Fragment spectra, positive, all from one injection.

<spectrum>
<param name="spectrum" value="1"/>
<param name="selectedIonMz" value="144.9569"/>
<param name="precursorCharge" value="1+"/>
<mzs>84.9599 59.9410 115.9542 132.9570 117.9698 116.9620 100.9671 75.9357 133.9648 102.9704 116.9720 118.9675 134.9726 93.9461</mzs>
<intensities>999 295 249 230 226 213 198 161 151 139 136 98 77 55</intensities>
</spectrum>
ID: Likely inorganic or metal-containing ion. Confidence 0.80. Eluted at 0.2 min.

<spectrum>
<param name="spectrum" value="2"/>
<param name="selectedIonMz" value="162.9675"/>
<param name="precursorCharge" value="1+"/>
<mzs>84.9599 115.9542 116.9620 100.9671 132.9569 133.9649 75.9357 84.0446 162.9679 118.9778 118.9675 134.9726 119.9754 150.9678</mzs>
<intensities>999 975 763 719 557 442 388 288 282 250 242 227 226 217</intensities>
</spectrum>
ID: Likely inorganic or metal-containing ion. Confidence 0.80. Eluted at 0.2 min.

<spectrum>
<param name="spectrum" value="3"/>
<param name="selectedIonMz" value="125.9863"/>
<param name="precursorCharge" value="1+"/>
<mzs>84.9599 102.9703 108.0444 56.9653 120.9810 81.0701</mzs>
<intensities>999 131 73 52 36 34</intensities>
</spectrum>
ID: Likely calcium adduct ion: CaC3H4NO2+. Confidence 0.65. Eluted at 0.3 min.

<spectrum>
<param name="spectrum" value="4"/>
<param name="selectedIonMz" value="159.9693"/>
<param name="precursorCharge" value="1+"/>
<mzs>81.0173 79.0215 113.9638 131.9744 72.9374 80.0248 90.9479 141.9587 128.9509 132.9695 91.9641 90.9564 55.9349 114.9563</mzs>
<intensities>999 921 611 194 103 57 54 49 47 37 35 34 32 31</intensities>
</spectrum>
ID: Likely inorganic or metal-containing ion. Confidence 0.80. Eluted at 0.3 min.

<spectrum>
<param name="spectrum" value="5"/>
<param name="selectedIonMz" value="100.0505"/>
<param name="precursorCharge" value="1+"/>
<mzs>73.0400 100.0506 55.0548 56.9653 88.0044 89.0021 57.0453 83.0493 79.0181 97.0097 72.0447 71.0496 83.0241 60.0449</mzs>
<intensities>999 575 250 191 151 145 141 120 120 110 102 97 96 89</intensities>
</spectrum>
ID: Precursor loses HCN to 73.0400, HNCO to 57.0453. Assigned ions: 73.0400 C2H5N2O+, 57.0453 C2H5N2+. Ion C3H6N3O+, likely [M+H]+ of C3H5N3O; structure open. Eluted at 0.3 min.

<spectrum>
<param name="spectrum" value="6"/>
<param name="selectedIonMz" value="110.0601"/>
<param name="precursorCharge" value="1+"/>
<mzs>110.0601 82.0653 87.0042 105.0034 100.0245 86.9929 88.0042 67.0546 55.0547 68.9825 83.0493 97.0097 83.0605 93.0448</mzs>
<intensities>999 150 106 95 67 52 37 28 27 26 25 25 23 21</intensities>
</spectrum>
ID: Precursor loses HCN to 83.0493, CO to 82.0653, HNCO to 67.0546. Ion formula probably C6H8NO+. A better scan would help confirm this. Eluted at 0.3 min.

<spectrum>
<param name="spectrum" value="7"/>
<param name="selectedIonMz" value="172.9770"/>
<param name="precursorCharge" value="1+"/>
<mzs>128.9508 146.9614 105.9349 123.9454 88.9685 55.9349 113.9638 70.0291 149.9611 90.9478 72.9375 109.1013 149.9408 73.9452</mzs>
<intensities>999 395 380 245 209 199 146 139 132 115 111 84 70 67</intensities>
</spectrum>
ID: Likely inorganic or metal-containing ion. Confidence 0.80. Eluted at 0.3 min.

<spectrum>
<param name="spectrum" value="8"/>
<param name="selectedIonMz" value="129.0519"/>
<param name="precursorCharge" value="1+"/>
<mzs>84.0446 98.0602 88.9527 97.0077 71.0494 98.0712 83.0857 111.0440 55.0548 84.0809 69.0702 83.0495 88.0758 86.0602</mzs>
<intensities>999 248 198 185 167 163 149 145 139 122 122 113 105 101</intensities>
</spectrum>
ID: Low-mass fragments fit 84.0446 C4H6NO+. Often a marker: 84.0446 (glutamate or glutamine fragment); isomers are possible. Formula: undetermined. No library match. Eluted at 0.3 min.

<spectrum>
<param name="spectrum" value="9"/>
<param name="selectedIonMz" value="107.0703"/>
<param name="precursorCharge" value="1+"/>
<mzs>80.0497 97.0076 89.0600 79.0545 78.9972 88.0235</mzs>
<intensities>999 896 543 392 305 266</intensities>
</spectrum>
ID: Precursor loses H2O to 89.0600. Ion C4H11O3+, likely [M+H]+ of C4H10O3; structure open. Much of the strong signal is not assigned to this ion. Eluted at 0.3 min.

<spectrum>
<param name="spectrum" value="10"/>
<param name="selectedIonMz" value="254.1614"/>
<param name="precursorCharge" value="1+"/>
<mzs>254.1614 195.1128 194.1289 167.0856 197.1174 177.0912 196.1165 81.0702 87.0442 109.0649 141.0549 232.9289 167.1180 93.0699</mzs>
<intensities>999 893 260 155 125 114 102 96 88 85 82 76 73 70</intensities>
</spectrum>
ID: Main product ions: 195.1128 C10H15N2O2+, 194.1289 C10H16N3O+, 87.0442 C4H7O2+, 81.0702 C6H9+. Ion C11H20N5O2+, likely [M+H]+ of C11H19N5O2; structure open. Confidence 0.77. Eluted at 0.3 min.
Possible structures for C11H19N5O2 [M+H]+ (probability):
- Verpacamide A, NC(N)=NCCCC1NC(=O)C2CCCN2C1=O: 0.44
- none of these: 0.56

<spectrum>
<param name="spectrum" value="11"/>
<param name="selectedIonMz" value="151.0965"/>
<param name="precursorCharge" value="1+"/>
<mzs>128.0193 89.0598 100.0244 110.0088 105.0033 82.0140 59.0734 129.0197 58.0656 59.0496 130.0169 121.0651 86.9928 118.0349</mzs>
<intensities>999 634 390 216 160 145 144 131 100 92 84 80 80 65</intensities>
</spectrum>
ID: Fragments: 89.0598 C4H9O2+, 59.0496 C3H7O+. Ion C6H15O4+, likely [M+H]+ of C6H14O4; structure open. Much of the strong signal is not assigned to this ion. Eluted at 0.4 min.

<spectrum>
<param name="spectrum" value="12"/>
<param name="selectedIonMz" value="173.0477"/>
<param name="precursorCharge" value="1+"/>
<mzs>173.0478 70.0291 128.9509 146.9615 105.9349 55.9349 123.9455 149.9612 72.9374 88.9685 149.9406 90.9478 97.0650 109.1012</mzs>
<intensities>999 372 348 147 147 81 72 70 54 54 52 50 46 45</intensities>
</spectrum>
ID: Low-mass fragments fit 97.0650 C6H9O+, 70.0291 C3H4NO+. Formula: undetermined. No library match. Eluted at 0.4 min.

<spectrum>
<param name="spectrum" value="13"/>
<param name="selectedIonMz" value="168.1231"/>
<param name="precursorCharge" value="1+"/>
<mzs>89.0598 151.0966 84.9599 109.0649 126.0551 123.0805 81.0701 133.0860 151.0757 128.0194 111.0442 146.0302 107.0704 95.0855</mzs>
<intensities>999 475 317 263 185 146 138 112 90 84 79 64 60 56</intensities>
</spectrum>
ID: Precursor loses NH3 to 151.0966, H2O + NH3 to 133.0860. Main product ions: 151.0966 C6H15O4+, 133.0860 C6H13O3+, 107.0704 C4H11O3+, 89.0598 C4H9O2+. [M+NH4]+ of C6H14O4, probably Triethylene glycol, OCCOCCOCCO. Class: Organooxygen compounds. Confidence 0.77. Eluted at 0.4 min.
Possible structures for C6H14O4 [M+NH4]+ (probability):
- Triethylene glycol, OCCOCCOCCO: 0.77
- none of these: 0.23

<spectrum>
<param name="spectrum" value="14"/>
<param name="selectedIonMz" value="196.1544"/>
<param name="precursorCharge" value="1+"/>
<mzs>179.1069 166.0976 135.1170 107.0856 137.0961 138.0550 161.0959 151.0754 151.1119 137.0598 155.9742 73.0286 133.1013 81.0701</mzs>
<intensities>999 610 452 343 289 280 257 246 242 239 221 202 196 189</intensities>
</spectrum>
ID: Ion formula probably C8H22NO4+. The call may need more than this one scan. Much of the strong signal is not assigned to this ion. Eluted at 0.4 min.

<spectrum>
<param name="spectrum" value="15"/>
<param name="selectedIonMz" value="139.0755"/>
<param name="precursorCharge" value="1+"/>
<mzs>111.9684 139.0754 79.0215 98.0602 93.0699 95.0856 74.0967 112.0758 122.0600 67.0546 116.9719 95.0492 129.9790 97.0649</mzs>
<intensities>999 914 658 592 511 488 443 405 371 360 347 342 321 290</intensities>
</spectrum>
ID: Precursor loses C2H2O to 97.0649, CO2 to 95.0856, CH2O2 to 93.0699. Composition C8H11O2+; not identified further. A better scan would help confirm this. Eluted at 0.4 min.

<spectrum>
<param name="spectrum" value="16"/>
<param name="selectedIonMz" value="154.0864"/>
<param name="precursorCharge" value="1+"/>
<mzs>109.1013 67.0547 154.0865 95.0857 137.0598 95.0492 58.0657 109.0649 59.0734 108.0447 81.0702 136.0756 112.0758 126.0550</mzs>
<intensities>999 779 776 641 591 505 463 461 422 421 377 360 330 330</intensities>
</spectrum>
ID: Precursor loses NH3 to 137.0598, H2O to 136.0756, CH3NO to 109.0649, C2H6O to 108.0447. Peaks explained: 137.0598 C8H9O2+, 95.0857 C7H11+, 95.0492 C6H7O+, 67.0547 C5H7+. Composition C8H12NO2+; not identified further. Confidence 0.99. Eluted at 0.4 min.

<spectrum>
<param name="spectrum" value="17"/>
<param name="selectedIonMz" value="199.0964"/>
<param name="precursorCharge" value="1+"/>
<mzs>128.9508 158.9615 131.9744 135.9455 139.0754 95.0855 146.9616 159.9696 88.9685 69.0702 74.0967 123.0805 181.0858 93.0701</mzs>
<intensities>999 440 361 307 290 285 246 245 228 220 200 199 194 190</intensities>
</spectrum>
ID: Precursor loses H2O to 181.0858, C2H4O2 to 139.0754. Ion formula probably C10H15O4+. This ion alone may not settle the call. Much of the strong signal is not assigned to this ion. Eluted at 0.4 min.

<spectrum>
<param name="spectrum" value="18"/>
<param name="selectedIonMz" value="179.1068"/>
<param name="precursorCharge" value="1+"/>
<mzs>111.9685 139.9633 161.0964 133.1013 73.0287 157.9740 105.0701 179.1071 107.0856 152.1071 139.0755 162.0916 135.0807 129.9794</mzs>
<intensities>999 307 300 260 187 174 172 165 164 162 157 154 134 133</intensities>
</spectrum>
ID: Precursor loses H2O to 161.0964, CH2O2 to 133.1013. Assigned ions: 161.0964 C11H13O+, 133.1013 C10H13+, 73.0287 C3H5O2+. Ion C11H15O2+, likely [M+H]+ of C11H14O2; structure open. Eluted at 0.4 min.

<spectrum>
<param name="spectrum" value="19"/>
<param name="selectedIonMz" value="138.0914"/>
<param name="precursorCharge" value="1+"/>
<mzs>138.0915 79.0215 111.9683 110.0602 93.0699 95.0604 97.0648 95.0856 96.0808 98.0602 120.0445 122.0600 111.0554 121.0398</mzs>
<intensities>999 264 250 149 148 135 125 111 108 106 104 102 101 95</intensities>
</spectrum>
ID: Precursor loses C2H4 to 110.0602, C2H2O to 96.0808, HNCO to 95.0856, CH3NO to 93.0699. Main product ions: 110.0602 C6H8NO+, 93.0699 C7H9+. Composition C8H12NO+; not identified further. Confidence 0.94. Eluted at 0.5 min.

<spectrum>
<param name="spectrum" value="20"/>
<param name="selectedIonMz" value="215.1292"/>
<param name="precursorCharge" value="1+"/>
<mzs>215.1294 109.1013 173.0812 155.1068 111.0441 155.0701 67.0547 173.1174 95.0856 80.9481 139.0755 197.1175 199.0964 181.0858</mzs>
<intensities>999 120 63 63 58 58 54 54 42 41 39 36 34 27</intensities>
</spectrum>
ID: Precursor loses H2O to 197.1175, C3H6 to 173.0812. Low-mass fragments fit 173.0812 C8H13O4+, 155.1068 C9H15O2+, 155.0701 C8H11O3+, 111.0441 C6H7O2+, 109.1013 C8H13+. Formula: undetermined. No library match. Eluted at 0.5 min.

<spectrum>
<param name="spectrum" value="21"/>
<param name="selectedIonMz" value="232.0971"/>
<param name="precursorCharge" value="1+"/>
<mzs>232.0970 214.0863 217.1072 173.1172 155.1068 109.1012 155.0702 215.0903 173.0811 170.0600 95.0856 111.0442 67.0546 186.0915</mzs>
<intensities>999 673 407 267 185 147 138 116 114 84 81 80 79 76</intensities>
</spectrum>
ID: Precursor loses H2O to 214.0863, CH2O2 to 186.0915. Ion formula probably C13H14NO3+. Eluted at 0.6 min.

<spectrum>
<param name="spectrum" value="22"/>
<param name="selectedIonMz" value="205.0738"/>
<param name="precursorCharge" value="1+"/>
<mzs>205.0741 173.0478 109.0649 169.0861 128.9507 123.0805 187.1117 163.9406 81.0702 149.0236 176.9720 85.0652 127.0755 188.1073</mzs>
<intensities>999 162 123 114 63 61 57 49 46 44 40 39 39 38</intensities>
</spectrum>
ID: Precursor loses CH4O to 173.0478. Low-mass fragments fit 127.0755 C7H11O2+, 123.0805 C8H11O+, 109.0649 C7H9O+, 85.0652 C5H9O+, 81.0702 C6H9+. Formula: undetermined. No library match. Eluted at 0.7 min.

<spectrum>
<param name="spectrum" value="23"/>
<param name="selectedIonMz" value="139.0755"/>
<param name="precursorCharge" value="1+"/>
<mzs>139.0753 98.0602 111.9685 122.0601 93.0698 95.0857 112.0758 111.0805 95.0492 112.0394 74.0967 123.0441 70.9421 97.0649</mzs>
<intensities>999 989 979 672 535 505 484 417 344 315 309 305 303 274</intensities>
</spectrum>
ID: Precursor loses CO to 111.0805, C2H2O to 97.0649, CO2 to 95.0857, CH2O2 to 93.0698. Fragments: 111.0805 C7H11O+, 95.0857 C7H11+, 93.0698 C7H9+. Ion formula probably C8H11O2+. Eluted at 0.9 min.

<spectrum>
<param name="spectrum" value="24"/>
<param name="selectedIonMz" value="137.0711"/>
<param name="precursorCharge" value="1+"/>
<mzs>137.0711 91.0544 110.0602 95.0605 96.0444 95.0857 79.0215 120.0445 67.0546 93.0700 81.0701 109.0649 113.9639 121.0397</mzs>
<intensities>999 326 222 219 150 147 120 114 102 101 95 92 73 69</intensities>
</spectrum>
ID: Precursor loses NH3 to 120.0445, HCN to 110.0602, C2H2O to 95.0605. Peaks explained: 120.0445 C7H6NO+, 110.0602 C6H8NO+, 96.0444 C5H6NO+, 95.0605 C5H7N2+. Composition C7H9N2O+; not identified further. Eluted at 0.9 min.

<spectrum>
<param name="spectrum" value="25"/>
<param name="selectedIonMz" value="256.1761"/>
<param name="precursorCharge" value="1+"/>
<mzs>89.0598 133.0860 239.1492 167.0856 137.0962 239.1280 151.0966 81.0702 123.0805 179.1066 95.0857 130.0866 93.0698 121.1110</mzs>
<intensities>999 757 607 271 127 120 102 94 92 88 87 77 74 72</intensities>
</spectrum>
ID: Precursor loses NH3 to 239.1492. [M+NH4]+ of C10H22O6, probably pentaethylene glycol, OCCOCCOCCOCCOCCO. Class: Organooxygen compounds. Confidence 0.86. Eluted at 0.9 min.
Possible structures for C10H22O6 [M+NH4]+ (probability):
- pentaethylene glycol, OCCOCCOCCOCCOCCO: 0.86
- none of these: 0.14

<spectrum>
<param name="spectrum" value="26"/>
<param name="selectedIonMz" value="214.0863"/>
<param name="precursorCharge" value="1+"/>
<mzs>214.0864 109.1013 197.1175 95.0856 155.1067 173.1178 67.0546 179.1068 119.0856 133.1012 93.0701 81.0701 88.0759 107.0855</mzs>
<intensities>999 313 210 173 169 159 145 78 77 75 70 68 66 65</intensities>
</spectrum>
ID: Ion formula probably C13H12NO2+. A better scan would help confirm this. Eluted at 0.9 min.

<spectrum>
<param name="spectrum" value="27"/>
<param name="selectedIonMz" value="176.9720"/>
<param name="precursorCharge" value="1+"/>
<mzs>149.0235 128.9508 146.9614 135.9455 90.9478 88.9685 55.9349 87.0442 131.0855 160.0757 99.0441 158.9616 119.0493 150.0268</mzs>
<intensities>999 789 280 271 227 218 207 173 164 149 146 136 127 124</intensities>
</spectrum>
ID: Precursor loses H2O to 158.9616, CH2O to 146.9614. Formula: undetermined. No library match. Eluted at 1.0 min.

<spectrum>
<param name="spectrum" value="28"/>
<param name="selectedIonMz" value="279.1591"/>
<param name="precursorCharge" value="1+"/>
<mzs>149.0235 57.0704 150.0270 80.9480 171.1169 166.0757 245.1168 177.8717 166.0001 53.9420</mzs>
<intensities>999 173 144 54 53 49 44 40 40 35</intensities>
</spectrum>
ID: Peaks explained: 245.1168 C15H17O3+, 171.1169 C13H15+, 149.0235 C8H5O3+, 57.0704 C4H9+. Ion C16H23O4+, likely [M+H]+ of C16H22O4; structure open. Class: Benzene and substituted derivatives. Confidence 0.98. Eluted at 1.0 min.
Possible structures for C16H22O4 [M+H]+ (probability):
- Dibutyl phthalate, CCCCOC(=O)c1ccccc1C(=O)OCCCC: 0.30
- Diisobutyl phthalate, CC(C)COC(=O)c1ccccc1C(=O)OCC(C)C: 0.06
- none of these: 0.64

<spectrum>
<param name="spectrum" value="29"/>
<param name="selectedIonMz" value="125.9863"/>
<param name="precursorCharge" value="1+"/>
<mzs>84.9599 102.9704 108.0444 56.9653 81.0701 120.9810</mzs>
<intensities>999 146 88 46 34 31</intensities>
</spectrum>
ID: Likely calcium adduct ion: CaC3H4NO2+. Confidence 0.65. Eluted at 1.1 min.

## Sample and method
Mass spectrometer: Q Exactive
Method: pooled QC mix
Run type: pooled QC
Tags: Human milk, Breastmilk
Repository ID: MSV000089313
